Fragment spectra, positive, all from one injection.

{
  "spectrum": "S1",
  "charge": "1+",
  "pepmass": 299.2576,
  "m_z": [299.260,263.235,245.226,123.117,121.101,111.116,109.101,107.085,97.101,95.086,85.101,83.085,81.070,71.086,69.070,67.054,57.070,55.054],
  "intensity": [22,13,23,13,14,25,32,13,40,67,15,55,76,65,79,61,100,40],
  "annotation": ["C18H35O3+ precursor","","C18H29+ loss of 3 H2O","C9H15+ loss of C9H20O3","C9H13+ loss of C9H22O3","C8H15+ loss of C10H20O3","C8H13+ loss of C10H22O3","C8H11+ loss of C10H24O3","C7H13+","C7H11+","C6H13+","C6H11+","C6H9+","C5H11+","C5H9+","C5H7+","C4H9+","C4H7+"]
}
C18H35O3+; most likely C18H34O3 as [M+H]+. No structure assigned. Class: Fatty Acyls. Estimated probability 0.82. tR 414 s.
Ranked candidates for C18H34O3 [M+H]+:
  30% 9-Oxooctadecanoic acid, CCCCCCCCCC(=O)CCCCCCCC(=O)O
  5% 10-Oxooctadecanoic acid, CCCCCCCCC(=O)CCCCCCCCC(=O)O
  4% FA 18:1+1O, CCCCCCCCC1OC1CCCCCCCC(=O)O
  61% none of these

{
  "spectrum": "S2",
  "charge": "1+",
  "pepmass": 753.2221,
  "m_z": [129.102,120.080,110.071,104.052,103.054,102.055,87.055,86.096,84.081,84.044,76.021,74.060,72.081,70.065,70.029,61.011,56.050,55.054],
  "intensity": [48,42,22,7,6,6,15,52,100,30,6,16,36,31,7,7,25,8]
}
Small ions: 129.102 C6H13N2O+, 120.080 C8H10N+, 110.071 C5H8N3+, 103.054 C8H7+, 102.055 C4H8NO2+, 87.055 C3H7N2O+, 86.096 C5H12N+, 84.081 C5H10N+, 84.044 C4H6NO+, 74.060 C3H8NO+, 72.081 C4H10N+, 70.065 C4H8N+, 70.029 C3H4NO+, 56.050 C3H6N+, 55.054 C4H7+. tR 145 s.

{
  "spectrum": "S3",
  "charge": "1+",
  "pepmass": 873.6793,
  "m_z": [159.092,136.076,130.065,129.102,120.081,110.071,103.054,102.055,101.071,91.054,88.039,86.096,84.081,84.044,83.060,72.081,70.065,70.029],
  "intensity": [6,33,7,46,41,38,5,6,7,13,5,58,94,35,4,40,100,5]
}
Small ions: 136.076 C8H10NO+, 130.065 C9H8N+, 129.102 C6H13N2O+, 120.081 C8H10N+, 110.071 C5H8N3+, 102.055 C4H8NO2+, 101.071 C4H9N2O+, 91.054 C7H7+, 88.039 C3H6NO2+, 86.096 C5H12N+, 84.081 C5H10N+, 84.044 C4H6NO+, 72.081 C4H10N+, 70.065 C4H8N+. tR 363 s.

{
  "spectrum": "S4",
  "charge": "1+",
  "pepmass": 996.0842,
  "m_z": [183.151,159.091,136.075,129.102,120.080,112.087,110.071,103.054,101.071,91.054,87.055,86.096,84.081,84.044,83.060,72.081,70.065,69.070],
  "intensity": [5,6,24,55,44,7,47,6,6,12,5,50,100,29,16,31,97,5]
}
Small ions: 159.091 C10H11N2+, 136.075 C8H10NO+, 129.102 C6H13N2O+, 120.080 C8H10N+, 112.087 C5H10N3+, 110.071 C5H8N3+, 103.054 C8H7+, 101.071 C4H9N2O+, 91.054 C7H7+, 87.055 C3H7N2O+, 86.096 C5H12N+, 84.081 C5H10N+, 84.044 C4H6NO+, 83.060 C4H7N2+, 72.081 C4H10N+, 70.065 C4H8N+. tR 362 s.

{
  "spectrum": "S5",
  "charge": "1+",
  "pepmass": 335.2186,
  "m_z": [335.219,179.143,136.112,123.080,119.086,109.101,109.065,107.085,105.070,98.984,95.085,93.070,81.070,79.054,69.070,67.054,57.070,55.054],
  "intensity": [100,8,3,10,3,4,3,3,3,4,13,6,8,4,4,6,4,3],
  "annotation": ["C18H32NaO4+ precursor","C12H19O+ loss of C6H13NaO3","","C8H11O+","C9H11+","C8H13+","C7H9O+","C8H11+","C8H9+","","C7H11+","C7H9+","C6H9+","C6H7+","C5H9+","C5H7+","C4H9+","C4H7+"]
}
C18H32NaO4+; most likely C18H32O4 as [M+Na]+. No structure assigned. Another ion of the same compound would help confirm this. Estimated probability 0.74. tR 202 s.

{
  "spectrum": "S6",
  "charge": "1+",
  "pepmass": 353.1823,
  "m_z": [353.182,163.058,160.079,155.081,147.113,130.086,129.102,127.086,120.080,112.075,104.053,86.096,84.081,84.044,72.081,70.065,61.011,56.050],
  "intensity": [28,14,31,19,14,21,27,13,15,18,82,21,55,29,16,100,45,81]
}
Small ions: 155.081 C7H11N2O2+, 147.113 C6H15N2O2+, 130.086 C6H12NO2+, 129.102 C6H13N2O+, 127.086 C6H11N2O+, 120.080 C8H10N+, 112.075 C6H10NO+, 86.096 C5H12N+, 84.081 C5H10N+, 84.044 C4H6NO+, 72.081 C4H10N+, 70.065 C4H8N+, 56.050 C3H6N+. tR 84 s.

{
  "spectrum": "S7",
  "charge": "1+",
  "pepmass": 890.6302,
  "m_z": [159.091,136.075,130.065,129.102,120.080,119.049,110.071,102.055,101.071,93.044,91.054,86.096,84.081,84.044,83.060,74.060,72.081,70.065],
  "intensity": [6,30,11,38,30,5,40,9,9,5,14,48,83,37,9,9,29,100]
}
Small ions: 159.091 C10H11N2+, 136.075 C8H10NO+, 130.065 C9H8N+, 129.102 C6H13N2O+, 120.080 C8H10N+, 110.071 C5H8N3+, 102.055 C4H8NO2+, 101.071 C4H9N2O+, 93.044 C5H5N2+, 91.054 C7H7+, 86.096 C5H12N+, 84.081 C5H10N+, 84.044 C4H6NO+, 83.060 C4H7N2+, 74.060 C3H8NO+, 72.081 C4H10N+, 70.065 C4H8N+. tR 148 s.

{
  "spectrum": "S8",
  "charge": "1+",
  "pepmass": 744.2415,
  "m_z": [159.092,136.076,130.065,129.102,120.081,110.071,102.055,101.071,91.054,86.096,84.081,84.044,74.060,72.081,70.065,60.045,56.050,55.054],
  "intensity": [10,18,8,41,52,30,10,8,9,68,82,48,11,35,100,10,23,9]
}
Small ions: 159.092 C10H11N2+, 136.076 C8H10NO+, 130.065 C9H8N+, 129.102 C6H13N2O+, 120.081 C8H10N+, 110.071 C5H8N3+, 102.055 C4H8NO2+, 101.071 C4H9N2O+, 91.054 C7H7+, 86.096 C5H12N+, 84.081 C5H10N+, 84.044 C4H6NO+, 74.060 C3H8NO+, 72.081 C4H10N+, 70.065 C4H8N+, 60.045 C2H6NO+, 56.050 C3H6N+, 55.054 C4H7+. Formula candidates: C29H43N3NaO18+ 0.09. tR 359 s.

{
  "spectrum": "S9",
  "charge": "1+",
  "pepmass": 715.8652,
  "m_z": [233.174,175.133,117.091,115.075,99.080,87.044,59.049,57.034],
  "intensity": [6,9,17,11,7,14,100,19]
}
Small ions: 117.091 C6H13O2+, 115.075 C6H11O2+, 99.080 C6H11O+, 87.044 C4H7O2+, 59.049 C3H7O+, 57.034 C3H5O+. tR 250 s.

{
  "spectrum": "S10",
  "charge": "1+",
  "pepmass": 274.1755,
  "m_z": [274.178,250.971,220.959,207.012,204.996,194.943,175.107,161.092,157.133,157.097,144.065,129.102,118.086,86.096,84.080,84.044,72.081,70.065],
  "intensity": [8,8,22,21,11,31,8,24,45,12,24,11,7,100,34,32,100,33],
  "annotation": ["C12H24N3O4+ precursor","","","","","","C7H15N2O3+ loss of C5H9NO","C6H13N2O3+ loss of C6H11NO","C8H17N2O+ loss of C4H7NO3","C7H13N2O2+ loss of C5H11NO2","C6H10NO3+ loss of C6H14N2O","C6H13N2O+ loss of C6H11NO3","C5H12NO2+ loss of C7H12N2O2","C5H12N+ loss of C7H12N2O4","C5H10N+ loss of C7H14N2O4","C4H6NO+ loss of C8H18N2O3","C4H10N+","C4H8N+"]
}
Tentative composition C12H24N3O4+. Class: Carboxylic acids and derivatives. Estimated probability 0.66. tR 103 s.
Ranked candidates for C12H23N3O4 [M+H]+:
  18% Leu-Ala-Ala, CC(C)CC(N)C(=O)NC(C)C(=O)NC(C)C(=O)O
  13% Ile-Ala-Ala, CCC(C)C(N)C(=O)NC(C)C(=O)NC(C)C(=O)O
  7% Gly-Val-Val, CC(C)C(NC(=O)C(NC(=O)CN)C(C)C)C(=O)O
  62% none of these

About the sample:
Sample origin: Mus musculus
Mass spectrometer: Q Exactive
Material: stomach tissue
Time: 12 days
Stomach position: right
Method: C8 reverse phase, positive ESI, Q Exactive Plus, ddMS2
Health: Chagas disease (infected)
Study: Mice GIMap Stomach Positive
Accession: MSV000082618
